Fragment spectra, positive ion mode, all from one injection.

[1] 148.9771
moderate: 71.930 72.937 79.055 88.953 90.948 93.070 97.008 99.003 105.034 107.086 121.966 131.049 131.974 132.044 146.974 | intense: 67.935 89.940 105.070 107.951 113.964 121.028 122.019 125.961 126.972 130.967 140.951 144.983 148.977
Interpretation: Reads as inorganic or metal-containing ion. Confidence 0.80. Elutes at 8.0 min.

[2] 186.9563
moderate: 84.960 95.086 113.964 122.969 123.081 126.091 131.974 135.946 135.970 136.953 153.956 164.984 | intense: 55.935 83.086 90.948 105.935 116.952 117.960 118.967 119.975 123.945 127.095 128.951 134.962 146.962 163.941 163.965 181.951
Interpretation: Reads as inorganic or metal-containing ion. Confidence 0.80. Elutes at 8.0 min.

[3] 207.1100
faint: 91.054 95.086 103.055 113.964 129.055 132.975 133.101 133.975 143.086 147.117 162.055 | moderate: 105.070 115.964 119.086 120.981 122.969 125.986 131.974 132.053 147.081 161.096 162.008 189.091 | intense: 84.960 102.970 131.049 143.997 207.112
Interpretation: No confident match or formula. Elutes at 8.0 min.

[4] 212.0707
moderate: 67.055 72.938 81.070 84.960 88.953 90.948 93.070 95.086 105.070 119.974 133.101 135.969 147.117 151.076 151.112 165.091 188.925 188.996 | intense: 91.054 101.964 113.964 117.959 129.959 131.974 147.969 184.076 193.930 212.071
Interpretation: Precursor loses CO to 184.076. Fragments with one fitting formula: 133.101 C10H13+, 91.054 C7H7+. Elutes at 8.0 min.

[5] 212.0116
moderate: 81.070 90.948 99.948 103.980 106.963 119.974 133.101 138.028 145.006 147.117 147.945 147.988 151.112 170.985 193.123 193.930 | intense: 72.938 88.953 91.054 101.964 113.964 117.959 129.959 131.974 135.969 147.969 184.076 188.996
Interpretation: Reads as inorganic or metal-containing ion. Confidence 0.80. Elutes at 7.9 min.

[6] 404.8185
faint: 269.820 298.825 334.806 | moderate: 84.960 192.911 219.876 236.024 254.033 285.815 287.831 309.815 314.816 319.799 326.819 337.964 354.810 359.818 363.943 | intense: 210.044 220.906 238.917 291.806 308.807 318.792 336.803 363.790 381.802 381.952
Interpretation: Reads as inorganic or metal-containing ion. Confidence 0.80. Elutes at 7.9 min.

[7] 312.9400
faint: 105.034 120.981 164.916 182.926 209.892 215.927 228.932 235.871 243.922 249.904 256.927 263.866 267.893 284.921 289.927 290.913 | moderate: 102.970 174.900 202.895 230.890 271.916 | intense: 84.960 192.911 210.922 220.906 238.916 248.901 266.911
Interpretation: Reads as inorganic or metal-containing ion. Confidence 0.80. Elutes at 7.9 min.

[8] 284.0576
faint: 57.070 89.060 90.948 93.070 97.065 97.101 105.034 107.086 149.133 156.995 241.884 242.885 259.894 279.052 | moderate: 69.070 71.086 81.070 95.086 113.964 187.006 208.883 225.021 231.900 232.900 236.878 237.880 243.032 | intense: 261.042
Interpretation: Fragments with one fitting formula: 95.086 C7H11+, 81.070 C6H9+, 71.086 C5H11+, 69.070 C5H9+. Elutes at 8.1 min.

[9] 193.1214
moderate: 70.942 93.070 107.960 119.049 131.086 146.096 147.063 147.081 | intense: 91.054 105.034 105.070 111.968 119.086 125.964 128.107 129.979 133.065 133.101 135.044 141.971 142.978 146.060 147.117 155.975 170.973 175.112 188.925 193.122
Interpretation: Ion formula probably C12H17O2+. Elutes at 8.0 min.

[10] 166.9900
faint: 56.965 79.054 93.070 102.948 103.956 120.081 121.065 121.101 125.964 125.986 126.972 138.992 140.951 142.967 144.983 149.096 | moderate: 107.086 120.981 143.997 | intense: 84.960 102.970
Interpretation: Reads as inorganic or metal-containing ion. Confidence 0.80. Elutes at 8.0 min.

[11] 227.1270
moderate: 93.070 [C7H9+] 105.935 107.086 [C8H11+] 111.044 [C6H7O2+] 123.945 173.096 [C12H13O+ (3 H2O lost)] 181.122 [C11H17O2+ (CH2O2 lost)] | intense: 81.070 [C6H9+] 113.964 117.980 119.975 121.101 [C9H13+] 128.951 131.085 [C10H11+ (C2H8O4 lost)] 131.974 145.101 [C11H13+ (CH6O4 lost)] 146.961 149.097 [C10H13O+ (C2H6O3 lost)] 161.970 163.112 [C11H15O+ (CH2O2 + H2O lost)] 163.941 163.964 167.070 [C9H11O3+ (C3H8O lost)] 181.951 186.957 191.107 [C12H15O2+ (2 H2O lost)] 209.117 [C12H17O3+ (H2O lost)] 227.126 [precursor]
Interpretation: C12H19O4+; most likely C12H18O4 as [M+H]+. No structure assigned. A better scan would help confirm this. Confidence 0.88. Elutes at 8.1 min.

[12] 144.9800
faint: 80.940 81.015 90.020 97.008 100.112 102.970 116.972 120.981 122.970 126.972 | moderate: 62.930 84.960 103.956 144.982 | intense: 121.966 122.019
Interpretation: Reads as inorganic or metal-containing ion. Confidence 0.80. Elutes at 7.9 min.

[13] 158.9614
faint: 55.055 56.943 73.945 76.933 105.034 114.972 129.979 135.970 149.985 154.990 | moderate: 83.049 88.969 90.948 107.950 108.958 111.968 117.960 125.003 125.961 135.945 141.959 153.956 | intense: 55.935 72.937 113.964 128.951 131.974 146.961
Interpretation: Reads as inorganic or metal-containing ion. Confidence 0.80. Elutes at 8.0 min.

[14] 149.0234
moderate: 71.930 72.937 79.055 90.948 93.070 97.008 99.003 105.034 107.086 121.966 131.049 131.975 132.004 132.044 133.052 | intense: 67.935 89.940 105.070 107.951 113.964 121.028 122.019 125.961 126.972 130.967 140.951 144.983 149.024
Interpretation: Reads as inorganic or metal-containing ion. Confidence 0.80. Elutes at 8.0 min.

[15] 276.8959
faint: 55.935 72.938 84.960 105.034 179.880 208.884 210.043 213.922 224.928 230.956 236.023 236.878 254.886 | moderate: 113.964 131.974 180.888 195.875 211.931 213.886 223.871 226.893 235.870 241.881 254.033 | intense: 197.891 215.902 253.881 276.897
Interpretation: Reads as inorganic or metal-containing ion. Confidence 0.80. Elutes at 7.9 min.

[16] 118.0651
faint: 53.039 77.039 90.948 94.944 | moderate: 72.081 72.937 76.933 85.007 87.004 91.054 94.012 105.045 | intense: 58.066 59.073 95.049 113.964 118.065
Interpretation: Ion formula probably C8H8N+. Elutes at 8.0 min.

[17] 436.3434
moderate: 57.071 [C4H9+] 71.086 [C5H11+] 71.917 84.960 93.122 116.978 118.999 188.191 234.969 262.707 266.910 324.079 | intense: 149.024 [C8H5O3+] 167.034 [C8H7O4+] 248.901
Interpretation: Tentatively Diisononyl phthalate, CC(C)CCCCCCOC(=O)c1ccccc1C(=O)OCCCCCCC(C)C or a related isomer (C26H42O4, [M+NH4]+). A better scan would help confirm this. Confidence 0.55. Elutes at 8.1 min.
Structure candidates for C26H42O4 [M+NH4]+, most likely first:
Diisononyl phthalate, CC(C)CCCCCCOC(=O)c1ccccc1C(=O)OCCCCCCC(C)C 0.35
Dinonyl phthalate, CCCCCCCCCOC(=O)c1ccccc1C(=O)OCCCCCCCCC 0.07
Octyl decyl phthalate, CCCCCCCCCCOC(=O)c1ccccc1C(=O)OCCCCCCCC 0.05
2-octadecoxycarbonylbenzoic acid, CCCCCCCCCCCCCCCCCCOC(=O)c1ccccc1C(=O)O 0.03
not listed 0.50

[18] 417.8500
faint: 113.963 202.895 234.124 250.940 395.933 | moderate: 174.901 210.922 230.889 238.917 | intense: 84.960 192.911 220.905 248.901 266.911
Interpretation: Reads as inorganic or metal-containing ion. Confidence 0.80. Elutes at 8.0 min.

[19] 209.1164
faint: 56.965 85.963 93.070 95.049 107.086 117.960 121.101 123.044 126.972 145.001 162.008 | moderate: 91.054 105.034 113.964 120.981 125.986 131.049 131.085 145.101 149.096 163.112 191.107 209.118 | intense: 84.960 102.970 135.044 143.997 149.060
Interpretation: Ion formula probably C12H17O3+. A better scan would help confirm this. Much of the strong signal is not assigned to this ion. Elutes at 8.0 min.

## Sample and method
Species: Homo sapiens
Mass spectrometer: Q Exactive
This injection: clinical group: healthy; method: C18 positive ESI, Q Exactive; extract: methanol; material: urine
Title: Amerindians UrbanizationGradient
